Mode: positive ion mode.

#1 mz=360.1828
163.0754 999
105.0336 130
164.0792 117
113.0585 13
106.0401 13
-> Tentatively Di(propylene glycol) dibenzoate, CC(COCC(C)OC(=O)c1ccccc1)OC(=O)c1ccccc1 (C20H22O5, [M+NH4]+). Class: Benzene and substituted derivatives. (p = 0.63). Retention time: 270 s.
Annotated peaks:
105.0336: C7H5O+
163.0754: C10H11O2+
Possible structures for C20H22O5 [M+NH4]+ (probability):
Di(propylene glycol) dibenzoate, CC(COCC(C)OC(=O)c1ccccc1)OC(=O)c1ccccc1 0.63
2-(2-benzoyloxypropoxy)propyl benzoate, CC(COC(=O)c1ccccc1)OCC(C)OC(=O)c1ccccc1 0.14
2-(1-benzoyloxypropan-2-yloxy)propyl benzoate, CC(COC(=O)c1ccccc1)OC(C)COC(=O)c1ccccc1 0.06
3-(3-benzoyloxypropoxy)propyl benzoate, O=C(OCCCOCCCOC(=O)c1ccccc1)c1ccccc1 0.04
none of these 0.13

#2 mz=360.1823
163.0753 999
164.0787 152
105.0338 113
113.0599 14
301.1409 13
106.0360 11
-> Tentatively Di(propylene glycol) dibenzoate, CC(COCC(C)OC(=O)c1ccccc1)OC(=O)c1ccccc1 (C20H22O5, [M+NH4]+). Class: Benzene and substituted derivatives. (p = 0.63). Retention time: 271 s.
Annotated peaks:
105.0338: C7H5O+
163.0753: C10H11O2+
Possible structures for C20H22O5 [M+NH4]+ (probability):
Di(propylene glycol) dibenzoate, CC(COCC(C)OC(=O)c1ccccc1)OC(=O)c1ccccc1 0.63
2-(2-benzoyloxypropoxy)propyl benzoate, CC(COC(=O)c1ccccc1)OCC(C)OC(=O)c1ccccc1 0.14
2-(1-benzoyloxypropan-2-yloxy)propyl benzoate, CC(COC(=O)c1ccccc1)OC(C)COC(=O)c1ccccc1 0.06
3-(3-benzoyloxypropoxy)propyl benzoate, O=C(OCCCOCCCOC(=O)c1ccccc1)c1ccccc1 0.04
none of these 0.13

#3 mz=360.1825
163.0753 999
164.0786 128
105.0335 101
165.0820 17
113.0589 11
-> Tentatively Di(propylene glycol) dibenzoate, CC(COCC(C)OC(=O)c1ccccc1)OC(=O)c1ccccc1 (C20H22O5, [M+NH4]+). (p = 0.63). Retention time: 272 s.
Annotated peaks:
105.0335: C7H5O+
163.0753: C10H11O2+
Possible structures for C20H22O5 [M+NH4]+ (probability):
Di(propylene glycol) dibenzoate, CC(COCC(C)OC(=O)c1ccccc1)OC(=O)c1ccccc1 0.63
2-(2-benzoyloxypropoxy)propyl benzoate, CC(COC(=O)c1ccccc1)OCC(C)OC(=O)c1ccccc1 0.14
2-(1-benzoyloxypropan-2-yloxy)propyl benzoate, CC(COC(=O)c1ccccc1)OC(C)COC(=O)c1ccccc1 0.06
3-(3-benzoyloxypropoxy)propyl benzoate, O=C(OCCCOCCCOC(=O)c1ccccc1)c1ccccc1 0.04
none of these 0.13

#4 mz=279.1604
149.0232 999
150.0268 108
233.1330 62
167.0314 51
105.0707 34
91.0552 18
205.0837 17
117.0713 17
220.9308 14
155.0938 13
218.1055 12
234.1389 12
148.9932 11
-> [M+H]+ of C16H22O4; a weak lead is Dibutyl phthalate, CCCCOC(=O)c1ccccc1C(=O)OCCCC or something close to it. Class: Benzene and substituted derivatives. (p = 0.54). Retention time: 279 s.
Annotated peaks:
149.0232: C8H5O3+
Possible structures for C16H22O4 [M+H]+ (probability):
Dibutyl phthalate, CCCCOC(=O)c1ccccc1C(=O)OCCCC 0.54
Diisobutyl phthalate, CC(C)COC(=O)c1ccccc1C(=O)OCC(C)C 0.11
none of these 0.35

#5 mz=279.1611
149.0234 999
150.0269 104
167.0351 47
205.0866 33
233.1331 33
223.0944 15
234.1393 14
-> [M+H]+ of C16H22O4; a weak lead is Dibutyl phthalate, CCCCOC(=O)c1ccccc1C(=O)OCCCC or something close to it. Class: Benzene and substituted derivatives. (p = 0.52). Retention time: 292 s.
Annotated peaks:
149.0234: C8H5O3+
167.0351: C8H7O4+
Possible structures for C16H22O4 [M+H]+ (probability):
Dibutyl phthalate, CCCCOC(=O)c1ccccc1C(=O)OCCCC 0.52
Diisobutyl phthalate, CC(C)COC(=O)c1ccccc1C(=O)OCC(C)C 0.15
MEHP, CCCCC(CC)COC(=O)c1ccccc1C(=O)O 0.03
none of these 0.30

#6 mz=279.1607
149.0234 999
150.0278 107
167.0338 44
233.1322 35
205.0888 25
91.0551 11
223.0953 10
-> [M+H]+ of C16H22O4; a weak lead is Dibutyl phthalate, CCCCOC(=O)c1ccccc1C(=O)OCCCC or something close to it. (p = 0.52). Retention time: 293 s.
Annotated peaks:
149.0234: C8H5O3+
167.0338: C8H7O4+
Possible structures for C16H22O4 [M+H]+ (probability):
Dibutyl phthalate, CCCCOC(=O)c1ccccc1C(=O)OCCCC 0.52
Diisobutyl phthalate, CC(C)COC(=O)c1ccccc1C(=O)OCC(C)C 0.15
MEHP, CCCCC(CC)COC(=O)c1ccccc1C(=O)O 0.03
none of these 0.30

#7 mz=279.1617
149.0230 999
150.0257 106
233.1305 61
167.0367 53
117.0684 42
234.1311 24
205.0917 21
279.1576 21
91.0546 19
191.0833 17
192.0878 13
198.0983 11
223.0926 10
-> [M+H]+ of C16H22O4; a weak lead is Dibutyl phthalate, CCCCOC(=O)c1ccccc1C(=O)OCCCC or something close to it. Class: Benzene and substituted derivatives. (p = 0.54). Retention time: 304 s.
Annotated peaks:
117.0684: C9H9+
149.0230: C8H5O3+
279.1576: precursor
Possible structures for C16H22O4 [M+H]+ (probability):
Dibutyl phthalate, CCCCOC(=O)c1ccccc1C(=O)OCCCC 0.54
Diisobutyl phthalate, CC(C)COC(=O)c1ccccc1C(=O)OCC(C)C 0.11
none of these 0.35

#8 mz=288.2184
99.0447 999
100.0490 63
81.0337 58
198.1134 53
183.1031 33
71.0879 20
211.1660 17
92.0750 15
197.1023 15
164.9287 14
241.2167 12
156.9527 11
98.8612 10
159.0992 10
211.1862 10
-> Ion formula probably C15H30NO4+. This ion alone may not settle the call. (p = 0.63). Retention time: 332 s.
Annotated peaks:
81.0337: C5H5O+
99.0447: C5H7O2+

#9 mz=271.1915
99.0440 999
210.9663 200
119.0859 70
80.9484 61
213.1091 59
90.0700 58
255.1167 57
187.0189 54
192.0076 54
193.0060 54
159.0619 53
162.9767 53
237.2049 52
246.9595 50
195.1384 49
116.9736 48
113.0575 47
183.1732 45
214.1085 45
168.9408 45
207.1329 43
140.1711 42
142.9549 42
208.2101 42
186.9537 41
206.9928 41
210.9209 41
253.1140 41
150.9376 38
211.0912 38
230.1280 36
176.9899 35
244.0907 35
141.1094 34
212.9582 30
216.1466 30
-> Ion formula probably C15H27O4+. A better scan would help confirm this. (p = 0.87). Retention time: 339 s.
Annotated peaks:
99.0440: C5H7O2+
119.0859: C9H11+
183.1732: C12H23O+ loss of C3H4O3
195.1384: C12H19O2+ loss of C3H8O2

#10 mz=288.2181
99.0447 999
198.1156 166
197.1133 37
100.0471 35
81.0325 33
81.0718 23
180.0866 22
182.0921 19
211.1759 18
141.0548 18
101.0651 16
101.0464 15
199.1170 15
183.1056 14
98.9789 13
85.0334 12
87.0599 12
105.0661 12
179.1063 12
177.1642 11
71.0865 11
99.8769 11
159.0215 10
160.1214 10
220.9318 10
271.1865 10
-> Ion formula probably C15H30NO4+. This ion alone may not settle the call. (p = 0.62). Retention time: 345 s.
Annotated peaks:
99.0447: C5H7O2+

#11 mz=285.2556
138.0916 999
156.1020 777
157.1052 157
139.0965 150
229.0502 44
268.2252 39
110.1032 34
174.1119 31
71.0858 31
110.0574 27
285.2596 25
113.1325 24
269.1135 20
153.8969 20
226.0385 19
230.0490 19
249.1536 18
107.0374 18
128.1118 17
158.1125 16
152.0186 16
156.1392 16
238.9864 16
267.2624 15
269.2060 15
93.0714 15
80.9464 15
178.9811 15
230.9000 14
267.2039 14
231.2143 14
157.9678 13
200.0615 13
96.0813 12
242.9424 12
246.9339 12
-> Likely formula C16H29NO2 ([M+NH4]+, ion C16H33N2O2+). A better scan would help confirm this. (p = 0.87). Retention time: 380 s.
Annotated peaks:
138.0916: C8H12NO+
156.1020: C8H14NO2+
Possible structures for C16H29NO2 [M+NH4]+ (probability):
CCCCCCCCOC(=O)CCCCCCC#N (in silico) 0.12
CCCCC(CC)COC(=O)CCCCCCC#N (in silico) 0.05
none of these 0.83

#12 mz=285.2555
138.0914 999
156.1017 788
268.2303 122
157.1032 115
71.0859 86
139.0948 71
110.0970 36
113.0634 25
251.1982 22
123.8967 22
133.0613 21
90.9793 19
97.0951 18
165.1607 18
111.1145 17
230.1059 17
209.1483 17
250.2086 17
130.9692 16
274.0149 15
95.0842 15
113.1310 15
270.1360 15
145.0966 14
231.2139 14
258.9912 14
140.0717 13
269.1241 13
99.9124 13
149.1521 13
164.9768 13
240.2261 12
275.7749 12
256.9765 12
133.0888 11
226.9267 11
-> Likely formula C16H29NO2 ([M+NH4]+, ion C16H33N2O2+). A better scan would help confirm this. (p = 0.87). Retention time: 384 s.
Annotated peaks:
71.0859: C5H11+
138.0914: C8H12NO+
156.1017: C8H14NO2+
Possible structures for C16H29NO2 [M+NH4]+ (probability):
CCCCCCCCOC(=O)CCCCCCC#N (in silico) 0.14
CCCCC(CC)COC(=O)CCCCCCC#N (in silico) 0.04
none of these 0.82

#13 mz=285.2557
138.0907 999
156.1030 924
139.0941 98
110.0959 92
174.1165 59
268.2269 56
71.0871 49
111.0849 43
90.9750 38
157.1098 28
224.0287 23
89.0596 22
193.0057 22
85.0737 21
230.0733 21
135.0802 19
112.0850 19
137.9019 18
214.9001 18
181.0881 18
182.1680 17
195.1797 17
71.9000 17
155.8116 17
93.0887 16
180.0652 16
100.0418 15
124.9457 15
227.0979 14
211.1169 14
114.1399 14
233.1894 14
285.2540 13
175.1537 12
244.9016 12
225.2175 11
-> Likely formula C16H29NO2 ([M+NH4]+, ion C16H33N2O2+). (p = 0.84). Retention time: 385 s.
Annotated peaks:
71.0871: C5H11+
110.0959: C7H12N+
138.0907: C8H12NO+
156.1030: C8H14NO2+
268.2269: C16H30NO2+ loss of NH3
285.2540: precursor

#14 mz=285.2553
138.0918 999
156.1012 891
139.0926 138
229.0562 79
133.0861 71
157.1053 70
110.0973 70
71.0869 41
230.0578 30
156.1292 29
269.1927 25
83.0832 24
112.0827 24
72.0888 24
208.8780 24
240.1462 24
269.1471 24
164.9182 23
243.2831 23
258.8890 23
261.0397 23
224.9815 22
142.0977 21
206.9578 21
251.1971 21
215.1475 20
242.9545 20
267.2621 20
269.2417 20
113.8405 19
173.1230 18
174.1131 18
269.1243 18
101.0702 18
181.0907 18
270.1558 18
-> Likely formula C16H29NO2 ([M+NH4]+, ion C16H33N2O2+). A better scan would help confirm this. (p = 0.87). Retention time: 394 s.
Annotated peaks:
71.0869: C5H11+
110.0973: C7H12N+
138.0918: C8H12NO+
156.1012: C8H14NO2+
Possible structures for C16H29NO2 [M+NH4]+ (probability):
CCCCCCCCOC(=O)CCCCCCC#N (in silico) 0.12
CCCCC(CC)COC(=O)CCCCCCC#N (in silico) 0.05
none of these 0.83

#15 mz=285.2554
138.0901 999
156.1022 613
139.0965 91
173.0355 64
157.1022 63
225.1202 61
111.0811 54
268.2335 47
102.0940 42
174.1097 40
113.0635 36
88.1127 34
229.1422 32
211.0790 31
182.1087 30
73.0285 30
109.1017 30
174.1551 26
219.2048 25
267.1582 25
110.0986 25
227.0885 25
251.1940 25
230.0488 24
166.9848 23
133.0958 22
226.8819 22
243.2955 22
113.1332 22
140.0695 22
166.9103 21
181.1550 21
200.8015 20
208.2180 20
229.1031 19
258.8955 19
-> Likely formula C16H29NO2 ([M+NH4]+, ion C16H33N2O2+). A better scan would help confirm this. (p = 0.87). Retention time: 395 s.
Annotated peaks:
111.0811: C7H11O+
138.0901: C8H12NO+
156.1022: C8H14NO2+
Possible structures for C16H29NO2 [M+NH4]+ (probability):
CCCCCCCCOC(=O)CCCCCCC#N (in silico) 0.12
CCCCC(CC)COC(=O)CCCCCCC#N (in silico) 0.05
none of these 0.83

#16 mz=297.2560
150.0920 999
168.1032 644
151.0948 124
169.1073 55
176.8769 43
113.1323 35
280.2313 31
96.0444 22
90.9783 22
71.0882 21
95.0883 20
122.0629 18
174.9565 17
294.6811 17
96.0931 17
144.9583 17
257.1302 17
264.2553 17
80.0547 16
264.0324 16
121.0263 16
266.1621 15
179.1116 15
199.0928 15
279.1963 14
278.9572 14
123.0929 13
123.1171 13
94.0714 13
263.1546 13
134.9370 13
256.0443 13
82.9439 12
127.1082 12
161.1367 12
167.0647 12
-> Likely formula C17H29NO2 ([M+NH4]+, ion C17H33N2O2+). (p = 0.74). Retention time: 433 s.
Annotated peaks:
150.0920: C9H12NO+
168.1032: C9H14NO2+

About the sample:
Sample origin: Euphorbia platyclada
MS platform: Maxis II q-TOF
Preparation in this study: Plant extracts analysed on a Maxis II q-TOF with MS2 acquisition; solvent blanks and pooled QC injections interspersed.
Material: stem
Title: Various plant parts
Keywords: Euphorbia, LC-MS
